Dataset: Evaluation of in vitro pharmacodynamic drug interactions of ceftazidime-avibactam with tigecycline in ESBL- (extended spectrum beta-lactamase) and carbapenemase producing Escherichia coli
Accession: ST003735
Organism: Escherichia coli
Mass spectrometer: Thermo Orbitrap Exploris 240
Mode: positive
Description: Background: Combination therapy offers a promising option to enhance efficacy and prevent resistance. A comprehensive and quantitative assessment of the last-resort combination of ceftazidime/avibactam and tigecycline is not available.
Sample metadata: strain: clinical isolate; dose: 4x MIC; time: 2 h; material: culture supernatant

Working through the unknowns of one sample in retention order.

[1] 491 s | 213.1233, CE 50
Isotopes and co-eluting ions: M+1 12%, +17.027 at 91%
INTENSE (> 50 %):
70.065 [C4H8N+ (loss of C6H9NO3)]
MODERATE (10–50 %):
84.044 [C4H6NO+ (loss of C6H11NO2)]	116.071 [C5H10NO2+ (loss of C5H7NO)]
FAINT (≤ 10 %):
130.050	139.087	213.123 [precursor]
Interpretation: [M+H]+ of C10H16N2O3; a weak lead is Pro-Pro, O=C(O)C1CCCN1C(=O)C1CCCN1 or something close to it. Likely class: Carboxylic acids and derivatives.
Structure candidates for C10H16N2O3 [M+H]+, most likely first: Pro-Pro, O=C(O)C1CCCN1C(=O)C1CCCN1 0.67; not listed 0.33

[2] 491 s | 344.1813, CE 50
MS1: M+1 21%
INTENSE (> 50 %):
70.065 [C4H8N+]
MODERATE (10–50 %):
72.081 [C4H10N+]	86.096 [C5H12N+]
FAINT (≤ 10 %):
84.044	95.044	98.097	148.062	169.133 [C9H17N2O+ (loss of C6H9NO5)]	199.108 [C9H15N2O3+ (loss of C6H11NO3)]	229.118
Interpretation: [M+H]+ of C15H25N3O6; probably Pro-Val-Glu, CC(C)C(NC(=O)C1CCCN1)C(=O)NC(CCC(=O)O)C(=O)O or a near isomer.
Structure candidates for C15H25N3O6 [M+H]+, most likely first: Pro-Val-Glu, CC(C)C(NC(=O)C1CCCN1)C(=O)NC(CCC(=O)O)C(=O)O 0.72; not listed 0.28

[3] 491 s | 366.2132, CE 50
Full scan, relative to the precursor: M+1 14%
INTENSE (> 50 %):
110.071 [C5H8N3+]
MODERATE (10–50 %):
70.065 [C4H8N+]	166.062 [C7H8N3O2+]	235.119 [C11H15N4O2+ (loss of C6H13NO2)]
FAINT (≤ 10 %):
56.050 [C3H6N+]	72.081 [C4H10N+]	74.024	74.060	83.061	93.044	95.060 [C5H7N2+]	112.112 [C7H14N+]	136.075	136.087	138.066	156.076 [C6H10N3O2+]	162.103 [C9H12N3+]	173.129 [C8H17N2O2+ (loss of C9H11N3O2)]	178.135	223.156	234.124 [C12H16N3O2+ (loss of C5H12N2O2)]	249.171	251.151 [C12H19N4O2+ (loss of C5H9NO2)]	269.160	279.146
Interpretation: [M+H]+ of C17H27N5O4; a weak lead is CCC(C)C(NC(=O)C(Cc1cnc[nH]1)NC(=O)C1CCCN1)C(=O)O or something close to it. Likely class: Carboxylic acids and derivatives.
Structure candidates for C17H27N5O4 [M+H]+, most likely first: CC(C)CC(NC(=O)C(Cc1cnc[nH]1)NC(=O)C1CCCN1)C(=O)O 0.29; CCC(C)C(NC(=O)C(Cc1cnc[nH]1)NC(=O)C1CCCN1)C(=O)O 0.14; not listed 0.57

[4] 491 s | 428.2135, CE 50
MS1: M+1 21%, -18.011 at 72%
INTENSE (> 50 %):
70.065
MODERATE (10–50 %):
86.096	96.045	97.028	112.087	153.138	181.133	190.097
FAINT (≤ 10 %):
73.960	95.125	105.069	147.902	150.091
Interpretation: Formula candidates: C18H30N5O7+ 0.52. The first would be C18H29N5O7 as [M+H]+. Under C18H30N5O7+: fragment formulas: 190.097 C10H12N3O+, 181.133 C10H17N2O+, 153.138 C9H17N2+, 150.091 C9H12NO+, 112.087 C5H10N3+, 105.069 C8H9+, 97.028 C5H5O2+, 96.045 C5H6NO+, 86.096 C5H12N+, 70.065 C4H8N+. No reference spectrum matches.

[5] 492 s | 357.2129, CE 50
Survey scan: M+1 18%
INTENSE (> 50 %):
84.081 [C5H10N+]
MODERATE (10–50 %):
70.065 [C4H8N+]	72.081 [C4H10N+]	85.040 [C3H5N2O+]	96.081 [C6H10N+]	113.107 [C6H13N2+]	129.102 [C6H13N2O+]	130.086 [C6H12NO2+]	141.102 [C7H13N2O+]	147.113 [C6H15N2O2+]	211.108 [C10H15N2O3+ (loss of C6H14N2O2)]	357.215 [precursor]
FAINT (≤ 10 %):
55.054	69.070 [C5H9+]	73.040	84.044 [C4H6NO+]	86.097 [C5H12N+]	98.097	100.076	101.108	113.034 [C4H5N2O2+]	138.092	169.098	183.113 [C9H15N2O2+ (loss of C7H14N2O3)]	183.149	214.848
Interpretation: Likely formula C16H28N4O5 ([M+H]+, ion C16H29N4O5+).
Structure candidates for C16H28N4O5 [M+H]+, most likely first: PyroGlu-Val-Lys, CC(C)C(NC(=O)C1CCC(=O)N1)C(=O)NC(CCCCN)C(=O)O 0.26; not listed 0.74

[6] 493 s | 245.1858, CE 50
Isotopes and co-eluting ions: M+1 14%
INTENSE (> 50 %):
86.096 [C5H12N+ (loss of C7H13NO3)]
FAINT (≤ 10 %):
58.065	69.070 [C5H9+ (loss of C7H16N2O3)]	70.065 [C4H8N+ (loss of C8H17NO3)]	181.096	184.980
Interpretation: [M+H]+ of C12H24N2O3; a weak lead is H-Leu-Ile-OH, CCC(C)C(NC(=O)C(N)CC(C)C)C(=O)O or something close to it. Likely class: Carboxylic acids and derivatives.

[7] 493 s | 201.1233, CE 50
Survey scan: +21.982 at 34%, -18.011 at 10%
INTENSE (> 50 %):
72.081 [C4H10N+ (loss of C5H7NO3)]	82.945	86.096 [C5H12N+ (loss of C4H5NO3)]
MODERATE (10–50 %):
55.054 [C4H7+ (loss of C5H10N2O3)]	80.948	83.871
Interpretation: The ion is C9H17N2O3+. This scan alone may not settle the call.

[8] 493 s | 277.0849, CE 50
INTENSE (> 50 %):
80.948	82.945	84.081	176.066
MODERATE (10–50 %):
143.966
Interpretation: The ion is C10H17N2O5S+. This scan alone may not settle the call. Much of the strong signal is not assigned to this ion.

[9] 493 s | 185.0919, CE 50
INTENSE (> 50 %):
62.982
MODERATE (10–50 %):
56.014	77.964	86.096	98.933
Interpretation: Tentative composition C8H13N2O3+. The spectrum may be mixed.

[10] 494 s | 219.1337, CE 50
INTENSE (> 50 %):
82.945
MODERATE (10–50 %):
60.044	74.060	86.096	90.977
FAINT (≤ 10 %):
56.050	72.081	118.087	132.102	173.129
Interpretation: Likely formula C9H18N2O4 ([M+H]+, ion C9H19N2O4+). Much of the strong signal is not assigned to this ion. The spectrum may be mixed.

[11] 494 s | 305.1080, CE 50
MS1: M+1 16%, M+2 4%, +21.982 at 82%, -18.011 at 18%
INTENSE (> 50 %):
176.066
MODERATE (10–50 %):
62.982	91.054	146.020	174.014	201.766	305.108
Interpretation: Mass differences fit C5H7NO3 to 176.066. By mass alone: 91.054 C7H7+. No confident formula. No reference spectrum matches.

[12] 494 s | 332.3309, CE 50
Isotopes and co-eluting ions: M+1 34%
INTENSE (> 50 %):
91.054 [C7H7+]
MODERATE (10–50 %):
58.065 [C3H8N+]	80.948	240.270	288.075	332.332 [precursor]
FAINT (≤ 10 %):
60.065	260.326	278.840
Interpretation: Benzyl-dimethyl-tetradecylammonium, CCCCCCCCCCCCCC[N+](C)(C)Cc1ccccc1 or a close isomer (C23H42N, [M]+). Likely class: Benzene and substituted derivatives. This scan alone may not settle the call.
Structure candidates for C23H42N [M]+, most likely first: Benzyl-dimethyl-tetradecylammonium, CCCCCCCCCCCCCC[N+](C)(C)Cc1ccccc1 0.92; not listed 0.08

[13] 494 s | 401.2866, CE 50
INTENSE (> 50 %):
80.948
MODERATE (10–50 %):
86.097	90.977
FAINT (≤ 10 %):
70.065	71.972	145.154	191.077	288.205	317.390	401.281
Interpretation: The ion is C18H37N6O4+. This scan alone may not settle the call. Much of the strong signal is not assigned to this ion. The spectrum may be mixed.

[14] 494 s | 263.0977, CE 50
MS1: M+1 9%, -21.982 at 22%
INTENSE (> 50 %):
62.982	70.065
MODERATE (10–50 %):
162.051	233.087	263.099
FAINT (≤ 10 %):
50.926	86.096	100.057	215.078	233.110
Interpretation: Mass differences fit CH2O to 233.087. By mass alone: 70.065 C4H8N+. No confident formula. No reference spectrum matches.

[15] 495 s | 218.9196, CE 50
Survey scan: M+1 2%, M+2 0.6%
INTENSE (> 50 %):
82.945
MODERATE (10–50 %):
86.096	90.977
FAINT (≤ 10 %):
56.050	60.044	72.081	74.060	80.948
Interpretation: No confident formula. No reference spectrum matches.

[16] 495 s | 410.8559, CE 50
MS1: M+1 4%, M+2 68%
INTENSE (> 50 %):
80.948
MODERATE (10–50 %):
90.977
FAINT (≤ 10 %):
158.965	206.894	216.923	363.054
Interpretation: Likely inorganic or metal-containing ion.

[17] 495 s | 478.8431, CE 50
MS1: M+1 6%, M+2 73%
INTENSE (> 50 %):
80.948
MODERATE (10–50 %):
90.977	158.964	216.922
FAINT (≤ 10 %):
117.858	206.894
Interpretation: Likely inorganic or metal-containing ion.

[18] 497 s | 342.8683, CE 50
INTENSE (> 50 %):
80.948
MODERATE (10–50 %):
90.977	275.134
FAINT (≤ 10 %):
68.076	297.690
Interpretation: Likely salt cluster ion: C3H3O6Cl2Na6+.

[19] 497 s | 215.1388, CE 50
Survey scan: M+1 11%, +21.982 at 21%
INTENSE (> 50 %):
70.065 [C4H8N+ (loss of C6H11NO3)]
FAINT (≤ 10 %):
72.081	116.071	215.140 [precursor]
Interpretation: [M+H]+ of C10H18N2O3; probably H-Pro-Val-OH, CC(C)C(NC(=O)C1CCCN1)C(=O)O or a near isomer. Likely class: Carboxylic acids and derivatives.
Structure candidates for C10H18N2O3 [M+H]+, most likely first: H-Pro-Val-OH, CC(C)C(NC(=O)C1CCCN1)C(=O)O 0.77; not listed 0.23
